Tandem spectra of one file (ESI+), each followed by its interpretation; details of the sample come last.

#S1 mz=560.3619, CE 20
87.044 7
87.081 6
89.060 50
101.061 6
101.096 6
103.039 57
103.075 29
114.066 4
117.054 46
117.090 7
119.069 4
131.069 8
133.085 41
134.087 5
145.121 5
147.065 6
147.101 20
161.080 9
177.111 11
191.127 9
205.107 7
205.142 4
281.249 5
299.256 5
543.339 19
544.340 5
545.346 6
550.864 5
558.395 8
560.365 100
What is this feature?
Ion formula probably C25H54NO12+. Eluted at 2.4 min.
Possible structures for C25H50O12 [M+NH4]+ (probability): CCCCOCCOCCOCCOCCOCCOCCOCCOCCOCCOCC(=O)OC 19% | COCCOCCOCCOCCOCCOCCOCCOCCOCCOCC(=O)OC(C)(C)C 18% | not listed 63%
Fragment ions: 87.044: C4H7O2+ | 87.081: C5H11O+ | 89.060: C4H9O2+ | 101.061: C5H9O2+ | 101.096: C6H13O+ | 103.039: C4H7O3+ | 103.075: C5H11O2+ | 117.054: C5H9O3+ | 117.090: C6H13O2+ | 119.069: C5H11O3+ | 131.069: C6H11O3+ | 133.085: C6H13O3+ | 145.121: C8H17O2+ | 147.065: C6H11O4+ | 147.101: C7H15O3+ | 161.080: C7H13O4+ | 177.111: C8H17O4+ | 191.127: C9H19O4+ | 205.107: C9H17O5+ | 205.142: C10H21O4+ | 281.249: C18H33O2+ | 299.256: C18H35O3+ | 543.339: C25H51O12+ | 560.365: precursor

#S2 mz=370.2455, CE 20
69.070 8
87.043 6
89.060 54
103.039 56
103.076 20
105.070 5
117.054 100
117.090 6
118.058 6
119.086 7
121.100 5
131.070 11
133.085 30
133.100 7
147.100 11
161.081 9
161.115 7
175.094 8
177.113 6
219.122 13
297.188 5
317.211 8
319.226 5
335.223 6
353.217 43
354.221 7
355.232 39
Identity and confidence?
Ion C16H36NO8+, likely [M+NH4]+ of C16H32O8; structure open. This scan alone may not settle the call. Eluted at 2.5 min.
Fragment ions: 69.070: C5H9+ | 87.043: C4H7O2+ | 89.060: C4H9O2+ | 103.039: C4H7O3+ | 103.076: C5H11O2+ | 105.070: C8H9+ | 117.054: C5H9O3+ | 117.090: C6H13O2+ | 119.086: C9H11+ | 121.100: C9H13+ | 131.070: C6H11O3+ | 133.085: C6H13O3+ | 133.100: C10H13+ | 147.100: C7H15O3+ | 161.081: C7H13O4+ | 161.115: C8H17O3+ | 175.094: C8H15O4+ | 177.113: C8H17O4+ | 297.188: C13H29O7+ | 353.217: C16H33O8+

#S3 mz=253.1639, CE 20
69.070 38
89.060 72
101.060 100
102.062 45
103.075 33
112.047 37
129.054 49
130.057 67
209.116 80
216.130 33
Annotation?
Ion C11H25O6+, likely [M+H]+ of C11H24O6; structure open. This scan alone may not settle the call. Eluted at 2.5 min.
Possible structures for C11H24O6 [M+H]+ (probability): COCCOCCOCOCCOCCOC 19% | 2,5,8,11,14-Pentaoxahexadecan-16-ol, COCCOCCOCCOCCOCCO 4% | not listed 77%
Fragment ions: 69.070: C5H9+ | 89.060: C4H9O2+ | 101.060: C5H9O2+ | 103.075: C5H11O2+ | 129.054: C6H9O3+

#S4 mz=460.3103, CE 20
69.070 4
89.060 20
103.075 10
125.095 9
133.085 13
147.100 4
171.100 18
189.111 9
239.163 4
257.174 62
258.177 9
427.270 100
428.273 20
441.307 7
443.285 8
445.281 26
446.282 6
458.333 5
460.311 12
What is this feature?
Ion formula probably C20H46NO10+. Much of the strong signal is not assigned to this ion. Eluted at 2.3 min.

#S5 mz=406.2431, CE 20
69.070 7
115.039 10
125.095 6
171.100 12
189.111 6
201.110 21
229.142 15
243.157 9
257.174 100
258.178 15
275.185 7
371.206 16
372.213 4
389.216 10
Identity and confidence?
Ion formula probably C19H36NO8+. Eluted at 2.3 min.
Possible structures for C19H32O8 [M+NH4]+ (probability): CC(C)(COC(=O)CCCCCCCC(=O)O)COC(=O)CCCC(=O)O (in silico) 20% | not listed 80%
Fragment ions: 69.070: C5H9+ | 115.039: C5H7O3+ | 125.095: C8H13O+ | 171.100: C9H15O3+ | 189.111: C9H17O4+ | 201.110: C10H17O4+ | 229.142: C12H21O4+ | 243.157: C13H23O4+ | 257.174: C14H25O4+ | 275.185: C14H27O5+ | 371.206: C19H31O7+ | 389.216: C19H33O8+

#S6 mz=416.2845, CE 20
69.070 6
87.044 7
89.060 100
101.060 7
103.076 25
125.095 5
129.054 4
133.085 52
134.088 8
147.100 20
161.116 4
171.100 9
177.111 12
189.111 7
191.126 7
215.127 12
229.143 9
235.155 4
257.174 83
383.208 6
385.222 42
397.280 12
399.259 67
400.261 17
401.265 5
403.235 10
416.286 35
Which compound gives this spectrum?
Ion C18H42NO9+, likely [M+NH4]+ of C18H38O9; structure open. This scan alone may not settle the call. Eluted at 2.3 min.
Possible structures for C18H38O9 [M+NH4]+ (probability): CC(O)COC(C)COCCOCCOCCOCCOCCOCCO (in silico) 12% | COCCOCCOCCOCCOCCOCCOCCOCCCO 5% | COCCOCCOCCOCCOCCOCCOCCOCCOC 4% | not listed 79%
Fragment ions: 69.070: C5H9+ | 87.044: C4H7O2+ | 89.060: C4H9O2+ | 101.060: C5H9O2+ | 103.076: C5H11O2+ | 125.095: C8H13O+ | 129.054: C6H9O3+ | 133.085: C6H13O3+ | 147.100: C7H15O3+ | 161.116: C8H17O3+ | 171.100: C9H15O3+ | 177.111: C8H17O4+ | 189.111: C9H17O4+ | 191.126: C9H19O4+ | 215.127: C11H19O4+ | 399.259: C18H39O9+ | 416.286: precursor

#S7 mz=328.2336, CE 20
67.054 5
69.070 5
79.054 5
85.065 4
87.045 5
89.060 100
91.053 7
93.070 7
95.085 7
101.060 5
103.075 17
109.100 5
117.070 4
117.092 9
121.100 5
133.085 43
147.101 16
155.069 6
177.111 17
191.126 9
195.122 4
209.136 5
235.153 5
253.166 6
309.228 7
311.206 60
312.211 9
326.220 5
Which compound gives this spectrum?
Ion C14H34NO7+, likely [M+NH4]+ of C14H30O7; structure open. This ion alone may not settle the call. Eluted at 2.3 min.
Fragment ions: 67.054: C5H7+ | 69.070: C5H9+ | 79.054: C6H7+ | 85.065: C5H9O+ | 87.045: C4H7O2+ | 89.060: C4H9O2+ | 91.053: C7H7+ | 93.070: C7H9+ | 95.085: C7H11+ | 101.060: C5H9O2+ | 103.075: C5H11O2+ | 109.100: C8H13+ | 117.070: C9H9+ | 117.092: C6H13O2+ | 121.100: C9H13+ | 133.085: C6H13O3+ | 147.101: C7H15O3+ | 155.069: C8H11O3+ | 177.111: C8H17O4+ | 195.122: C8H19O5+ | 209.136: C9H21O5+ | 235.153: C11H23O5+ | 253.166: C11H25O6+ | 311.206: C14H31O7+

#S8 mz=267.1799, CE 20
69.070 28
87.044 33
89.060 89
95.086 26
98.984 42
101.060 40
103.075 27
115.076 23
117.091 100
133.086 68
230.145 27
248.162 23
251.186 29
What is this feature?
Ion C12H27O6+, likely [M+H]+ of C12H26O6; structure open. Eluted at 2.4 min.
Fragment ions: 69.070: C5H9+ | 87.044: C4H7O2+ | 89.060: C4H9O2+ | 95.086: C7H11+ | 101.060: C5H9O2+ | 103.075: C5H11O2+ | 115.076: C6H11O2+ | 117.091: C6H13O2+ | 133.086: C6H13O3+

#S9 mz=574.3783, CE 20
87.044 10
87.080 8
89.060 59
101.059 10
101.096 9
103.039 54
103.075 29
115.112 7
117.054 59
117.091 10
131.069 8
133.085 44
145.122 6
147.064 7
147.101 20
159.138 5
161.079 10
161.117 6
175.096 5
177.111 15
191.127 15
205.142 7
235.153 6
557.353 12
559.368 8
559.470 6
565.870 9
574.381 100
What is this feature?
Ion C26H56NO12+, likely [M+NH4]+ of C26H52O12; structure open. This scan alone may not settle the call. Eluted at 2.4 min.
Possible structures for C26H52O12 [M+NH4]+ (probability): COCCOCCOCCOCCOCCOCCOCCOCCOCCOCCC(=O)OC(C)(C)C 6% | CCOCCOCCOCCOCCOCCOCCOCCOCCOCCOCC(=O)OC(C)(C)C 4% | CCCCOCCOCCOCCOCCOCCOCCOCCOCCOCCOCCC(=O)OC 3% | not listed 87%
Fragment ions: 87.044: C4H7O2+ | 87.080: C5H11O+ | 89.060: C4H9O2+ | 101.059: C5H9O2+ | 101.096: C6H13O+ | 103.039: C4H7O3+ | 103.075: C5H11O2+ | 115.112: C7H15O+ | 117.054: C5H9O3+ | 117.091: C6H13O2+ | 131.069: C6H11O3+ | 133.085: C6H13O3+ | 145.122: C8H17O2+ | 147.064: C6H11O4+ | 147.101: C7H15O3+ | 159.138: C9H19O2+ | 161.079: C7H13O4+ | 161.117: C8H17O3+ | 175.096: C8H15O4+ | 177.111: C8H17O4+ | 191.127: C9H19O4+ | 205.142: C10H21O4+ | 235.153: C11H23O5+ | 557.353: C26H53O12+ | 574.381: precursor

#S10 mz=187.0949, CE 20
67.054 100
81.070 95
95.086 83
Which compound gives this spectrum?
Ion formula C9H15O4+; adduct and structure open. Eluted at 2.5 min.
Possible structures for C9H14O4 [M+H]+ (probability): Gabapentin Related Compound E, O=C(O)CC1(C(=O)O)CCCCC1 7% | 1,1-Cyclopentanediacetic acid, O=C(O)CC1(CC(=O)O)CCCC1 6% | not listed 87%
Fragment ions: 67.054: C5H7+ | 81.070: C6H9+ | 95.086: C7H11+

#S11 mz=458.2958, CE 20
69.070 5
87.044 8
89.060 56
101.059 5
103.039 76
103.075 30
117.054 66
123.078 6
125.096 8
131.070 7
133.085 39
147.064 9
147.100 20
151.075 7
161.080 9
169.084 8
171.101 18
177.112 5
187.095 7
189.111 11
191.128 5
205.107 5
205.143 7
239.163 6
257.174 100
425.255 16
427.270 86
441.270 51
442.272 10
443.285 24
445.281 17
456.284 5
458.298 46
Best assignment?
Ion C20H44NO10+, likely [M+NH4]+ of C20H40O10; structure open. Eluted at 2.5 min.
Possible structures for C20H40O10 [M+NH4]+ (probability): COC(=O)COCCOCCOCCOCCOCCOCCOCCOC(C)C 16% | CC(C)(C)OC(=O)COCCOCCOCCOCCOCCOCCOCCO 12% | not listed 72%
Fragment ions: 69.070: C5H9+ | 87.044: C4H7O2+ | 89.060: C4H9O2+ | 101.059: C5H9O2+ | 103.039: C4H7O3+ | 103.075: C5H11O2+ | 117.054: C5H9O3+ | 123.078: C8H11O+ | 125.096: C8H13O+ | 131.070: C6H11O3+ | 133.085: C6H13O3+ | 147.064: C6H11O4+ | 147.100: C7H15O3+ | 151.075: C9H11O2+ | 161.080: C7H13O4+ | 169.084: C9H13O3+ | 171.101: C9H15O3+ | 177.112: C8H17O4+ | 187.095: C9H15O4+ | 189.111: C9H17O4+ | 191.128: C9H19O4+ | 205.107: C9H17O5+ | 205.143: C10H21O4+ | 239.163: C14H23O3+ | 441.270: C20H41O10+ | 458.298: precursor

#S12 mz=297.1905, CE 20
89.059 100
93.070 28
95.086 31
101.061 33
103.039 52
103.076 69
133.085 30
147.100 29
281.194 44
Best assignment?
Tentatively hexaethylene glycol monomethyl ether, COCCOCCOCCOCCOCCOCCO (C13H28O7, [M+H]+). Eluted at 2.6 min.
Possible structures for C13H28O7 [M+H]+ (probability): hexaethylene glycol monomethyl ether, COCCOCCOCCOCCOCCOCCO 63% | not listed 37%
Fragment ions: 89.059: C4H9O2+ | 93.070: C7H9+ | 95.086: C7H11+ | 101.061: C5H9O2+ | 103.039: C4H7O3+ | 103.076: C5H11O2+ | 133.085: C6H13O3+ | 147.100: C7H15O3+

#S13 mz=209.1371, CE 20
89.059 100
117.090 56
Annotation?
Ion formula probably C9H21O5+. Eluted at 2.6 min.
Fragment ions: 89.059: C4H9O2+ | 117.090: C6H13O2+

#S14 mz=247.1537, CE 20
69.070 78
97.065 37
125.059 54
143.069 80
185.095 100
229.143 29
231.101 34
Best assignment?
Ion C12H23O5+, likely [M+H]+ of C12H22O5; structure open. Eluted at 2.4 min.
Possible structures for C12H22O5 [M+H]+ (probability): 7-(5-hydroxypentoxy)-7-oxoheptanoic acid, O=C(O)CCCCCC(=O)OCCCCCO 20% | CC(C)(CO)COC(=O)CCCCCC(=O)O (in silico) 14% | not listed 66%
Fragment ions: 69.070: C5H9+ | 97.065: C6H9O+ | 125.059: C7H9O2+ | 143.069: C7H11O3+ | 229.143: C12H21O4+

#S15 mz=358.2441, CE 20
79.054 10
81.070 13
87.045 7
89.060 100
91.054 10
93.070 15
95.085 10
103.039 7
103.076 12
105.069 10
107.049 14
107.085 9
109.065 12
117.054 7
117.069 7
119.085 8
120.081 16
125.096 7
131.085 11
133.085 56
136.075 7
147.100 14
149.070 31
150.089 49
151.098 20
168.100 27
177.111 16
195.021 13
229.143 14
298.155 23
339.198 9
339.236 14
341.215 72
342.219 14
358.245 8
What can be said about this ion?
Ion formula C15H36NO8+; adduct and structure open. Likely class: Organooxygen compounds. This scan alone may not settle the call. Eluted at 2.5 min.
Fragment ions: 79.054: C6H7+ | 81.070: C6H9+ | 87.045: C4H7O2+ | 89.060: C4H9O2+ | 91.054: C7H7+ | 93.070: C7H9+ | 95.085: C7H11+ | 103.039: C4H7O3+ | 103.076: C5H11O2+ | 105.069: C8H9+ | 107.049: C7H7O+ | 107.085: C8H11+ | 109.065: C7H9O+ | 117.054: C5H9O3+ | 117.069: C9H9+ | 119.085: C9H11+ | 125.096: C8H13O+ | 131.085: C10H11+ | 133.085: C6H13O3+ | 147.100: C7H15O3+ | 150.089: C9H12NO+ | 168.100: C9H14NO2+ | 177.111: C8H17O4+ | 229.143: C12H21O4+ | 341.215: C15H33O8+ | 358.245: precursor

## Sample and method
Organism or sample type: Homo sapiens
Mass spectrometer: Bruker Impact II QqTOF
Preparation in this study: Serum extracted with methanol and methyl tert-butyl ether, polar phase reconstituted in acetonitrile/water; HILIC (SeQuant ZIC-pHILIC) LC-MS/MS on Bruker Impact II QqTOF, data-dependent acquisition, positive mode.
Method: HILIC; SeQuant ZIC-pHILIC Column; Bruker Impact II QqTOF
Clinical group: compensated NAFLD-related cirrhosis
Material: serum
This injection: chromatography: HILIC; SeQuant ZIC-pHILIC Column
Project: Cirrhosis-related metabolomics study
